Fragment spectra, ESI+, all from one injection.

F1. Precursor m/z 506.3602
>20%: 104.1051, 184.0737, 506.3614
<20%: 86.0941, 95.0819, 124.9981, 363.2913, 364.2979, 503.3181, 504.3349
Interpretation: The ion is C26H53NO6P+. This scan alone may not settle the call. Retention 7.5 min.

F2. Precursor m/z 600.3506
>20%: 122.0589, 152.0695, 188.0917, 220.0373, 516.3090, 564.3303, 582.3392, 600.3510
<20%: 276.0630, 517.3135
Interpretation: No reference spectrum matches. Ranked ion formulas (unconfirmed): C34H50NO8+ (93% of fragment height). Top candidate: [M+H]+ of C34H49NO8. Assuming C34H50NO8+: fragments: 582.3392 C34H48NO7+, 564.3303 C34H46NO6+, 516.3090 C33H42NO4+, 276.0630 C17H10NO3+, 188.0917 C8H14NO4+, 152.0695 C8H10NO2+, 122.0589 C7H8NO+. Precursor loses H2O to 582.3392. Retention 7.5 min.

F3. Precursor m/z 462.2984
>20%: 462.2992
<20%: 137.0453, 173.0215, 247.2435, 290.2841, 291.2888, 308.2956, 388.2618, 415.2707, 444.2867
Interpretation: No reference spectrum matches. No confident formula. Precursor loses H2O to 444.2867. Retention 7.5 min.

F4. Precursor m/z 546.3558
>20%: 184.0729 [C5H15NO4P+], 546.3564 [C28H53NO7P+ (precursor)]
<20%: 124.9979, 544.3356
Interpretation: C28H53NO7P+; most likely C28H52NO7P as [M+H]+. No structure assigned. Likely class: Glycerophospholipids. Estimated probability 0.81. Retention 7.6 min.

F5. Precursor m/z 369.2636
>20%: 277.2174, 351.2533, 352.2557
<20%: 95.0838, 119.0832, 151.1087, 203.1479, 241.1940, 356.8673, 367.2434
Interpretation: C21H37O5+; most likely C21H36O5 as [M+H]+. No structure assigned. Retention 7.6 min.

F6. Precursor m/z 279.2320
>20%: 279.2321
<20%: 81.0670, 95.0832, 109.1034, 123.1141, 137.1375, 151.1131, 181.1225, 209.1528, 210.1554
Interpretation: The ion is C18H31O2+. Retention 7.6 min.

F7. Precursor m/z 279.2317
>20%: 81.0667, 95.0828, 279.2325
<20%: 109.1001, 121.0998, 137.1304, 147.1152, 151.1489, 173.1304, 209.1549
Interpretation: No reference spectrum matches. No confident formula. Fragments with one fitting formula: 121.0998 C9H13+, 109.1001 C8H13+. Retention 7.7 min.

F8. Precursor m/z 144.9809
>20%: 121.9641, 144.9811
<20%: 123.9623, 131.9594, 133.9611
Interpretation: Reads as inorganic or metal-containing ion. Estimated probability 0.80. Retention 7.7 min.

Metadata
Sample origin: Mus musculus
Mass spectrometer: maXis
Study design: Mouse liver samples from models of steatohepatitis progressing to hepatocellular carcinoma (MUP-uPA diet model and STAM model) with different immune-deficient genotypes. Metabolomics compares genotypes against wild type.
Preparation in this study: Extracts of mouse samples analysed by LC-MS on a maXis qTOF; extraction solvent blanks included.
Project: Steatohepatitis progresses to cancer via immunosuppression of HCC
